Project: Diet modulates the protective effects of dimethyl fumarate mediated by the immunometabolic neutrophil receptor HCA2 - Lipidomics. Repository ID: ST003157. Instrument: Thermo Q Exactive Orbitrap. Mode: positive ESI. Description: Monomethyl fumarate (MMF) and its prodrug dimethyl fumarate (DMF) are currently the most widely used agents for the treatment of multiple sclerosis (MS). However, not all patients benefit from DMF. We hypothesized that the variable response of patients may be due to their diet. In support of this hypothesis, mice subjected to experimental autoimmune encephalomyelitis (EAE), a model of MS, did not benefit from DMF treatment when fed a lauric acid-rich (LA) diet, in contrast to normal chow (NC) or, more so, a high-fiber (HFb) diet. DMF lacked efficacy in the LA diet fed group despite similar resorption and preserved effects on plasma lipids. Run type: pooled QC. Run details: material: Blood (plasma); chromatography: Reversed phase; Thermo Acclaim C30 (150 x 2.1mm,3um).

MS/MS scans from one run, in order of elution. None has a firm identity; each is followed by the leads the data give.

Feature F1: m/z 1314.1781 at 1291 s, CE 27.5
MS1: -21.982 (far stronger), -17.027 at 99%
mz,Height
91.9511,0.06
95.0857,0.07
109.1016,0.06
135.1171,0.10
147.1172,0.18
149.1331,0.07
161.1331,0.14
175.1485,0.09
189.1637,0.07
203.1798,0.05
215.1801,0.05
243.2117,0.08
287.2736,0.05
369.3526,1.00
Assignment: Small ions: 161.1331 C12H17+, 149.1331 C11H17+, 147.1172 C11H15+, 135.1171 C10H15+, 109.1016 C8H13+, 95.0857 C7H11+.

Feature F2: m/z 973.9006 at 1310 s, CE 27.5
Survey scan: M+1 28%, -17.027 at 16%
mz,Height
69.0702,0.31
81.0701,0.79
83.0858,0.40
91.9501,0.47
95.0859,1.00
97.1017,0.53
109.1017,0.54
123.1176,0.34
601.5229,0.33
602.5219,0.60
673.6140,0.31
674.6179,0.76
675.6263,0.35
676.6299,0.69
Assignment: Ion formula C62H118NO6+; adduct and structure open. Class: Glycerolipids. What was isolated is the M+1 isotope of that ion. Estimated probability 0.97.

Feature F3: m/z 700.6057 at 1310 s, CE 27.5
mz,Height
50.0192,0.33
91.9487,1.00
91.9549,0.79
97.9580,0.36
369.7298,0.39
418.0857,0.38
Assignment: Ion formula probably C47H80NaO2+. What was isolated is the M+1 isotope of that ion.

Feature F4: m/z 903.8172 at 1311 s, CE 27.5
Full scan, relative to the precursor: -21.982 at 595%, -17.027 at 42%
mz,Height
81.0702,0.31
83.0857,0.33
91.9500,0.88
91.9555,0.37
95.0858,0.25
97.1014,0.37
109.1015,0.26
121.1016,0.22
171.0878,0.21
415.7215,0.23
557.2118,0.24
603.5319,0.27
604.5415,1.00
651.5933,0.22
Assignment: Ion formula probably C57H108NO6+.

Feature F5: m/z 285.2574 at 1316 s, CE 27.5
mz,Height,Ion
81.0703,0.06,C6H9+
91.9487,0.09,
95.0858,0.08,C7H11+
109.1016,0.06,C8H13+
121.1015,0.05,C9H13+
135.1171,0.08,C10H15+
147.1175,0.06,C11H15+
149.1330,0.07,C11H17+
159.1171,0.06,C12H15+
161.1330,0.07,C12H17+
175.1491,0.09,C13H19+
189.1641,0.08,C14H21+
203.1794,0.06,C15H23+
285.2585,1.00,precursor
Assignment: Tentatively pregnanediol, CC(O)C1CCC2C3CCC4CC(O)CCC4(C)C3CCC12C (C21H36O2, [M+H-2H2O]+). Estimated probability 0.51.
Chance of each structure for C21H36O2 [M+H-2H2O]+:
- pregnanediol, CC(O)C1CCC2C3CCC4CC(O)CCC4(C)C3CCC12C (0.51)
- other (0.49)

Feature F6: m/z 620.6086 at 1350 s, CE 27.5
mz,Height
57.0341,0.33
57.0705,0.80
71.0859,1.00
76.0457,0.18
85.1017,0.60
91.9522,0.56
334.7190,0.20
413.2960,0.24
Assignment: Tentative formulas, best first: C44H78N+, score 0.12. Small ions: 85.1017 C6H13+, 71.0859 C5H11+, 57.0705 C4H9+, 57.0341 C3H5O+.

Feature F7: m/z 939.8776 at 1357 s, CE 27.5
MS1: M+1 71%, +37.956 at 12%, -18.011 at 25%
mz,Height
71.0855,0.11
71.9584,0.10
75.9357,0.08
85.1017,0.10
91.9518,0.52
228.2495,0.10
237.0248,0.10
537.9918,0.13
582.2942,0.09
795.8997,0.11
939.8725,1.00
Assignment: Small ions: 85.1017 C6H13+, 71.0855 C5H11+.

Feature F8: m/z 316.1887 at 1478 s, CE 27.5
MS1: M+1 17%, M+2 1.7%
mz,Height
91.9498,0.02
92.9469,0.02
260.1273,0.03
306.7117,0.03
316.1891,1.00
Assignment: Ion formula probably C17H27NNaO3+.

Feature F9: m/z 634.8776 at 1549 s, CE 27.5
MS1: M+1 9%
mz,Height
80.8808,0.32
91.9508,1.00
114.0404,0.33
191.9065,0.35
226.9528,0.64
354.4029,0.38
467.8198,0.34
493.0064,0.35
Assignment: Reads as inorganic or metal-containing ion. Estimated probability 0.65.

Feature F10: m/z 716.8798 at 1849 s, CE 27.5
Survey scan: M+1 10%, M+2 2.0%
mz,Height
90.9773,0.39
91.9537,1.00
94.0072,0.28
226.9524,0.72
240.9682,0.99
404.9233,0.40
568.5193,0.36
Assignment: Likely salt cluster ion: C11H12O20Na11+. Estimated probability 0.60.

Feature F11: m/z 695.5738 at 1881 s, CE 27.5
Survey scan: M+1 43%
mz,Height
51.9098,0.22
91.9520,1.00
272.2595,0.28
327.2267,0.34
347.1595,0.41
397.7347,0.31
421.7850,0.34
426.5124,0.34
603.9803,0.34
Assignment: Reads as inorganic or metal-containing ion. Estimated probability 0.65.
